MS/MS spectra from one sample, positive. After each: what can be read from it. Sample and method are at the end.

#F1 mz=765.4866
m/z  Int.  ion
70.0652  51  C4H8N+
86.0963  19  C5H12N+
101.0713  10  C4H9N2O+
115.0867  8  C5H11N2O+
116.0709  9  C5H10NO2+
120.0822  8
147.0768  9  C5H11N2O3+
169.1337  22  C9H17N2O+
183.1500  23
185.1659  13
197.1291  12  C10H17N2O2+
198.1250  12
211.1442  28  C11H19N2O2+
213.1593  17  C11H21N2O2+
215.1385  24  C10H19N2O3+
217.1340  8  C13H17N2O+
226.1190  51  C10H16N3O3+
229.1557  73
230.1570  10
233.1291  10  C13H17N2O2+
244.1299  54
245.1298  14
275.1971  23
310.2154  11  C21H28NO+
325.1879  24
326.2077  40
327.2083  14
339.2032  15
340.1618  11  C14H22N5O5+
357.2132  40
438.2721  11
552.3758  21  C28H50N5O6+
653.3638  8
763.4717  11
763.9154  11
765.4864  100  C37H65N8O9+ (precursor)
Identity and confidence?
Ion formula probably C37H65N8O9+. This scan alone may not settle the call. Elutes at 336 s.

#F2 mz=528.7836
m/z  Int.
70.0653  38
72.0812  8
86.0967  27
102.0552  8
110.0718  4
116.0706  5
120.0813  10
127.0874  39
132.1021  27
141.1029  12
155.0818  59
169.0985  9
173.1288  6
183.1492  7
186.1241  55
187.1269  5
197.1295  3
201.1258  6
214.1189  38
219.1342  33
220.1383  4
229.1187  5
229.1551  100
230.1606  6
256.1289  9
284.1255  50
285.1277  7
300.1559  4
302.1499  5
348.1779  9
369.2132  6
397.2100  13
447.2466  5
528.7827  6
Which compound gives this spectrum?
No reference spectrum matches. No formula scored well. Low-mass fragments fit 173.1288 C8H17N2O2+, 155.0818 C7H11N2O2+, 132.1021 C6H14NO2+, 102.0552 C4H8NO2+, 86.0967 C5H12N+, 72.0812 C4H10N+, 70.0653 C4H8N+. Elutes at 337 s.

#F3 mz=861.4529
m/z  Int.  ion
70.0651  14  C4H8N+
86.0968  3  C5H12N+
120.0808  13  C8H10N+
136.0758  9  C8H10NO+
155.0821  13  C7H11N2O2+
183.1497  15
211.1446  15  C11H19N2O2+
212.1484  3
217.1349  6
226.1196  4
229.1551  10  C11H21N2O3+
233.1291  17  C13H17N2O2+
240.1716  4
244.1292  7  C10H18N3O4+
245.1297  8
252.1353  9  C14H20O4+•
261.1237  19  C14H17N2O3+
262.1282  3
268.1658  8  C13H22N3O3+
275.1975  5  C14H23N6+
300.1927  27  C15H22N7+
301.1949  4
325.1890  4  C16H21N8+
337.2247  24
338.2279  5
357.2149  10  C17H25N8O+
365.2192  18
390.1837  5
408.1934  4  C24H22N7+
454.2671  48
455.2699  11
505.2459  3
601.3358  3
858.4752  4
859.4680  7
861.4528  100  C44H61N8O10+ (precursor)
What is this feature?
Ion formula probably C44H61N8O10+. Elutes at 337 s.

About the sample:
Organism or sample type: Burkholderia
Mass spectrometer: impact
Genotype: hmgA variant
Extract: solid-phase extraction
Strain: Burkholderia cenocepacia K56-2
Medium: LB
Title: Burkholderia trimethoprim LB
Keywords: Burkholderia, Trimethoprim
